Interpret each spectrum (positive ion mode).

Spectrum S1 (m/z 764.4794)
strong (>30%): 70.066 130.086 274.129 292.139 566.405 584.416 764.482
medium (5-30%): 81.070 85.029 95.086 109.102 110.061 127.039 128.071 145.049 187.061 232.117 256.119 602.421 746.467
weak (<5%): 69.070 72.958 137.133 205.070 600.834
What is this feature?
Neutral losses: C6H12O6 to 584.416. By mass alone: 130.086 C6H12NO2+, 128.071 C6H10NO2+, 127.039 C6H7O3+, 110.061 C6H8NO+, 109.102 C8H13+, 95.086 C7H11+, 85.029 C4H5O2+, 81.070 C6H9+, 70.066 C4H8N+. Often a marker: 70.066 (proline immonium); isomers are possible. tR 322 s.

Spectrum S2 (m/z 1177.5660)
strong (>30%): 127.039 [C6H7O3+] 145.050 [C6H9O4+] 231.050 [C9H11O7+] 423.362 [C30H47O+]
medium (5-30%): 85.029 [C4H5O2+] 95.086 [C7H11+] 97.029 [C5H5O2+] 105.019 [C3H5O4+] 109.102 [C8H13+] 115.039 [C5H7O3+] 133.049 [C5H9O4+] 141.018 [C6H5O4+] 147.117 [C11H15+] 159.029 [C6H7O5+] 163.148 [C12H19+] 177.163 [C13H21+] 187.148 [C14H19+] 189.164 [C14H21+] 201.163 [C15H21+] 203.179 [C15H23+] 205.159 [C14H21O+] 217.195 [C16H25+] 249.061 [C9H13O8+] 365.321 [C27H41+] 405.352 [C30H45+] 441.373 [C30H49O2+] 519.168 599.392
Identity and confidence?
Likely formula C56H88O26 ([M+H]+, ion C56H89O26+). tR 317 s.

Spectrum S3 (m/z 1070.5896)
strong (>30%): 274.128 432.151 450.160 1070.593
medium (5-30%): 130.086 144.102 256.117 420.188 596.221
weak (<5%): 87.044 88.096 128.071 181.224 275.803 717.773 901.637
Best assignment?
By mass alone: 144.102 C7H14NO2+, 130.086 C6H12NO2+. tR 334 s.

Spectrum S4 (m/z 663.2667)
strong (>30%): 473.160 [C28H25O7+] 474.165 [C26H24N3O6+] 505.184 [C24H29N2O10+]
medium (5-30%): 309.124 [C18H17N2O3+] 323.102 [C18H15N2O4+] 355.130 [C19H19N2O5+] 442.174 [C23H26N2O7+•] 460.189 [C28H28O6+•] 472.149 [C26H22N3O6+] 477.188 [C23H29N2O9+] 492.176 [C26H26N3O7+] 504.177 [C27H26N3O7+] 506.192 [C27H28N3O7+] 523.195 [C27H29N3O8+•] 613.231 [C33H33N4O8+] 645.252
weak (<5%): 140.071 [C7H10NO2+] 147.043 311.346 443.185 [C28H27O5+] 445.162 [C22H25N2O8+] 454.139 456.154 [C26H22N3O5+] 458.402 595.219 627.254
What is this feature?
Ion formula probably C34H39N4O10+. tR 318 s.

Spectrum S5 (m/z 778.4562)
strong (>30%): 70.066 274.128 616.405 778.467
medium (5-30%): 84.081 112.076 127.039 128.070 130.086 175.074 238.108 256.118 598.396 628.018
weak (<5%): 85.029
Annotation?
Neutral losses: C6H10O5 to 616.405, C6H12O6 to 598.396. By mass alone: 130.086 C6H12NO2+, 112.076 C6H10NO+, 84.081 C5H10N+, 70.066 C4H8N+. Often a marker: 84.081 (lysine or pipecolate immonium), 70.066 (proline immonium); isomers are possible. tR 322 s.

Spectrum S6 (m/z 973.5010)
strong (>30%): 455.351 [C30H47O3+] 617.404 [C36H57O8+] 635.416 [C36H59O9+]
medium (5-30%): 141.018 [C6H5O4+] 437.343 [C30H45O2+] 473.362 [C30H49O4+] 599.395 [C36H55O7+] 631.386 [C36H55O9+]
weak (<5%): 85.029 [C4H5O2+] 145.049 189.164 203.180 419.331 [C30H43O+] 587.394 [C35H55O7+]
Best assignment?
[M+H]+ of C48H76O20; a weak lead is CC1(C)CCC2(C(=O)OC3OC(CO)C(O)C(O)C3O)CCC3(C)C(=CCC4C5(C)CCC(OC6OC(C(=O)O)C(O)C(O)C6OC6OC(CO)C(O)C(O)C6O)C(C)(CO)C5CCC43C)C2C1 or something close to it. Class: Prenol lipids. tR 319 s.
Candidates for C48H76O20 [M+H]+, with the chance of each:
0.22 CC1(C)CCC2(C(=O)OC3OC(CO)C(O)C(O)C3O)CCC3(C)C(=CCC4C5(C)CCC(OC6OC(C(=O)O)C(O)C(O)C6OC6OC(CO)C(O)C(O)C6O)C(C)(CO)C5CCC43C)C2C1
0.05 CC1(COC2OC(CO)C(O)C(O)C2O)CC(=O)C2(C)CCC3(C)C(=CCC4C5(C)CCC(OC6OC(C(=O)O)C(O)C(O)C6OC6OC(CO)C(O)C(O)C6O)C(C)(CO)C5CCC43C)C2C1
0.04 CC1(C)CCC2(C(=O)OC3OC(CO)C(O)C(O)C3O)CCC3(C)C(=CCC4C5(C)CCC(OC6OC(C(=O)O)C(O)C(OC7OC(CO)C(O)C(O)C7O)C6O)C(C)(CO)C5CCC43C)C2C1
0.03 CC1(C)CCC2(C(=O)OC3OC(CO)C(O)C(O)C3O)CCC3(C)C(=CCC4C5(C)CCC(OC6OC(CO)C(O)C(OC7OC(C(=O)O)C(O)C(O)C7O)C6O)C(C)(CO)C5CCC43C)C2C1
0.66 not listed

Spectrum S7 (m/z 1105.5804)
strong (>30%): 423.362 [C30H47O+]
medium (5-30%): 85.029 [C4H5O2+] 129.055 [C6H9O3+] 141.018 [C6H5O4+] 145.050 [C6H9O4+] 203.179 [C15H23+] 217.195 [C16H25+] 405.351 [C30H45+] 441.373 [C30H49O2+] 581.385 599.393
weak (<5%): 109.101 [C8H13+] 147.065 [C6H11O4+] 189.164 201.164 219.174
Identity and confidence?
Likely formula C54H88O23 ([M+H]+, ion C54H89O23+). Class: Prenol lipids. tR 316 s.
Candidates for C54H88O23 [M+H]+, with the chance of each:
0.26 Primulic acid, CC1OC(OC2C(OC3CCC4(C)C(CCC5(C)C4CC=C4C6CC(C)(C)CCC6(CO)C(O)CC45C)C3(C)C)OC(C(=O)O)C(OC3OC(COC4OC(CO)C(O)C(O)C4O)C(O)C(O)C3O)C2O)C(O)C(O)C1O
0.06 CC1OC(OC2C(OC3OC(CO)C(O)C(O)C3OC3OC(CO)C(O)C(O)C3O)OC(C(=O)OC3CCC4(C)C(CCC5(C)C4CC=C4C6CC(C)(C)CCC6(CO)C(O)CC45C)C3(C)C)C(O)C2O)C(O)C(O)C1O
0.68 not listed

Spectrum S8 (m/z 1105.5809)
strong (>30%): 85.029 [C4H5O2+] 129.054 [C6H9O3+] 423.362 [C30H47O+]
medium (5-30%): 83.050 [C5H7O+] 95.086 [C7H11+] 97.029 [C5H5O2+] 109.101 [C8H13+] 111.044 [C6H7O2+] 127.039 [C6H7O3+] 135.117 [C10H15+] 141.018 [C6H5O4+] 145.049 [C6H9O4+] 149.133 159.029 [C6H7O5+] 163.060 [C6H11O5+] 163.148 [C12H19+] 177.164 [C13H21+] 189.164 [C14H21+] 191.178 201.163 [C15H21+] 203.179 [C15H23+] 217.195 [C16H25+] 229.195 [C17H25+] 336.890 405.352 [C30H45+] 441.372 [C30H49O2+] 581.380 599.393
Annotation?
Likely formula C54H88O23 ([M+H]+, ion C54H89O23+). Class: Prenol lipids. tR 319 s.
Candidates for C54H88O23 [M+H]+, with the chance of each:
0.26 Primulic acid, CC1OC(OC2C(OC3CCC4(C)C(CCC5(C)C4CC=C4C6CC(C)(C)CCC6(CO)C(O)CC45C)C3(C)C)OC(C(=O)O)C(OC3OC(COC4OC(CO)C(O)C(O)C4O)C(O)C(O)C3O)C2O)C(O)C(O)C1O
0.06 CC1OC(OC2C(OC3OC(CO)C(O)C(O)C3OC3OC(CO)C(O)C(O)C3O)OC(C(=O)OC3CCC4(C)C(CCC5(C)C4CC=C4C6CC(C)(C)CCC6(CO)C(O)CC45C)C3(C)C)C(O)C2O)C(O)C(O)C1O
0.68 not listed

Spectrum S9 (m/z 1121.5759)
strong (>30%): 85.029 [C4H5O2+] 141.018 [C6H5O4+] 145.050 [C6H9O4+] 163.060 [C6H11O5+] 217.195 [C16H25+] 423.362 [C30H47O+] 441.373 [C30H49O2+]
medium (5-30%): 95.086 [C7H11+] 97.029 [C5H5O2+] 109.101 [C8H13+] 127.039 [C6H7O3+] 147.117 [C11H15+] 149.133 159.029 [C6H7O5+] 161.132 [C12H17+] 189.163 [C14H21+] 201.164 [C15H21+] 203.180 [C15H23+] 207.175 [C14H23O+] 215.180 [C16H23+] 221.190 [C15H25O+] 235.206 [C16H27O+] 321.080 329.283 [C23H37O+] 411.360 585.418 747.441 [C34H67O17+] 747.555 [C48H75O6+]
Which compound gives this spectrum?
Likely formula C54H88O24 ([M+H]+, ion C54H89O24+). tR 330 s.

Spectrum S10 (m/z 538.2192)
strong (>30%): 166.086 [C9H12NO2+] 341.113 [C18H17N2O5+] 353.112 [C16H19NO8+•] 506.192 [C27H28N3O7+]
medium (5-30%): 110.097 [C7H12N+] 136.075 [C8H10NO+] 138.091 [C8H12NO+] 244.755 278.066 [C13H12NO6+] 313.119 [C17H17N2O4+] 325.118 [C18H17N2O4+] 335.102 408.449 448.248 460.187 [C26H26N3O5+] 465.191 [C27H29O7+] 478.192 488.183 [C27H26N3O6+]
weak (<5%): 149.816 182.186
Which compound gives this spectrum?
Likely formula C28H31N3O8 ([M+H]+, ion C28H32N3O8+). tR 329 s.

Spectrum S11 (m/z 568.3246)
strong (>30%): 104.107 [C5H14NO+] 184.073 [C5H15NO4P+] 568.326 [precursor]
medium (5-30%): 86.097 [C5H12N+] 492.272 [C23H43NO8P+] 550.314 [C26H49NO9P+]
weak (<5%): 532.304
Identity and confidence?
Tentatively the lipid PC 18:1;O2 (C26H50NO10P, [M+H]+). tR 317 s.

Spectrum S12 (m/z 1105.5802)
strong (>30%): 85.029 [C4H5O2+] 423.362 [C30H47O+]
medium (5-30%): 95.086 [C7H11+] 109.101 [C8H13+] 111.044 [C6H7O2+] 121.101 [C9H13+] 127.039 [C6H7O3+] 129.055 [C6H9O3+] 135.117 [C10H15+] 141.019 [C6H5O4+] 145.050 [C6H9O4+] 147.065 [C6H11O4+] 149.132 159.029 [C6H7O5+] 163.060 [C6H11O5+] 177.164 [C13H21+] 189.164 [C14H21+] 193.159 [C13H21O+] 201.164 [C15H21+] 203.179 [C15H23+] 207.174 [C14H23O+] 217.195 [C16H25+] 247.205 [C17H27O+] 405.352 [C30H45+] 441.372 [C30H49O2+] 581.383 599.395 603.426
What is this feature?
Likely formula C54H88O23 ([M+H]+, ion C54H89O23+). tR 323 s.
Candidates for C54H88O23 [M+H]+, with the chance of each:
0.26 Primulic acid, CC1OC(OC2C(OC3CCC4(C)C(CCC5(C)C4CC=C4C6CC(C)(C)CCC6(CO)C(O)CC45C)C3(C)C)OC(C(=O)O)C(OC3OC(COC4OC(CO)C(O)C(O)C4O)C(O)C(O)C3O)C2O)C(O)C(O)C1O
0.06 CC1OC(OC2C(OC3OC(CO)C(O)C(O)C3OC3OC(CO)C(O)C(O)C3O)OC(C(=O)OC3CCC4(C)C(CCC5(C)C4CC=C4C6CC(C)(C)CCC6(CO)C(O)CC45C)C3(C)C)C(O)C2O)C(O)C(O)C1O
0.68 not listed

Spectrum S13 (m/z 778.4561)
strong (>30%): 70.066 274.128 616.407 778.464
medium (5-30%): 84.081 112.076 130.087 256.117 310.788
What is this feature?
Neutral losses: C6H10O5 to 616.407. By mass alone: 130.087 C6H12NO2+, 112.076 C6H10NO+, 84.081 C5H10N+, 70.066 C4H8N+. Often a marker: 70.066 (proline immonium); isomers are possible. tR 324 s.

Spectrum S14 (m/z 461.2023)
strong (>30%): 147.117 [C11H15+] 165.127 [C11H17O+] 229.143 [C12H21O4+] 285.169 [C15H25O5+]
medium (5-30%): 57.034 [C3H5O+] 71.014 [C3H3O2+] 73.029 [C3H5O2+] 81.071 [C6H9+] 85.029 [C4H5O2+] 97.029 [C5H5O2+] 105.070 [C8H9+] 107.086 [C8H11+] 113.024 [C5H5O3+] 119.086 [C9H11+] 121.101 [C9H13+] 123.117 [C9H15+] 131.034 [C5H7O4+] 141.018 [C6H5O4+] 159.029 [C6H7O5+] 175.112 [C12H15O+] 183.138 [C11H19O2+] 193.122 [C12H17O2+] 197.045 [C9H9O5+] 211.132 [C12H19O3+] 215.055 [C9H11O6+] 267.159 [C15H23O4+] 309.169 [C17H25O5+] 461.201 [precursor]
Which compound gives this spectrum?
Ion formula probably C21H33O11+. tR 323 s.

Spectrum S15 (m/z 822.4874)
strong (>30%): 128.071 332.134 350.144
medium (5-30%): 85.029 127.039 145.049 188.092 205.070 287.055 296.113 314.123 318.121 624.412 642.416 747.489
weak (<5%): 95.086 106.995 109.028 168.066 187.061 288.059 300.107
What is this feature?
By mass alone: 128.071 C6H10NO2+, 127.039 C6H7O3+, 85.029 C4H5O2+. tR 327 s.

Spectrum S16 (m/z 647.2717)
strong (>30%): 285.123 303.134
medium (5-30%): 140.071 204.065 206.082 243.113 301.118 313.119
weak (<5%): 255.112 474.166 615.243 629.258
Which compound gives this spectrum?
By mass alone: 140.071 C7H10NO2+. Ranked ion formulas (unconfirmed): C37H40N2NaO7+ (91% of fragment height). tR 322 s.

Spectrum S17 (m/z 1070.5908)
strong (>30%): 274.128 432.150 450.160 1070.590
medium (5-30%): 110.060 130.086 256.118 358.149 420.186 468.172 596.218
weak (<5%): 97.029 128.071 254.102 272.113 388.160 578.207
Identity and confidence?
By mass alone: 130.086 C6H12NO2+, 110.060 C6H8NO+. tR 331 s.

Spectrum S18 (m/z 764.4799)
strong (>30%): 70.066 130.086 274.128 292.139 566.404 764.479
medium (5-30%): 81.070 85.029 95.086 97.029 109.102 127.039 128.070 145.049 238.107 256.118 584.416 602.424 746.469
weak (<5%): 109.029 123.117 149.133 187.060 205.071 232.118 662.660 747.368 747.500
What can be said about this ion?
By mass alone: 130.086 C6H12NO2+, 127.039 C6H7O3+, 109.102 C8H13+, 97.029 C5H5O2+, 95.086 C7H11+, 85.029 C4H5O2+, 81.070 C6H9+, 70.066 C4H8N+. Often a marker: 70.066 (proline immonium); isomers are possible. tR 322 s.

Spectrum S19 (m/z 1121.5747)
strong (>30%): 421.346 [C30H45O+] 439.357 [C30H47O2+]
medium (5-30%): 85.029 [C4H5O2+] 95.086 [C7H11+] 109.101 [C8H13+] 129.055 [C6H9O3+] 141.018 [C6H5O4+] 145.049 [C6H9O4+] 147.065 [C6H11O4+] 149.133 175.148 [C13H19+] 177.164 [C13H21+] 189.164 [C14H21+] 201.164 [C15H21+] 203.143 [C14H19O+] 203.179 [C15H23+] 205.159 [C14H21O+] 207.174 [C14H23O+] 215.179 [C16H23+] 219.174 [C15H23O+] 223.169 [C14H23O2+] 233.190 [C16H25O+] 363.304 [C27H39+] 381.315 [C27H41O+] 403.335 [C30H43+] 409.346 [C29H45O+] 457.366 597.379
What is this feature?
[M+H]+ of C54H88O24; a weak lead is CC1OC(OC2C(OC3C(OC4CCC5(C)C(CCC6(C)C5CC=C5C7CC(C)(C)C(O)C(OC8OC(CO)C(O)C(O)C8O)C7(C)CCC56C)C4(C)CO)OC(C(=O)O)C(O)C3O)OC(CO)C(O)C2O)C(O)C(O)C1O or something close to it. tR 333 s.

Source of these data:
Organism: Galega officinalis
Instrument: Orbitrap Fusion
This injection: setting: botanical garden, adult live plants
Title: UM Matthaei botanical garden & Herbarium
Tags: Plant peptides
Repository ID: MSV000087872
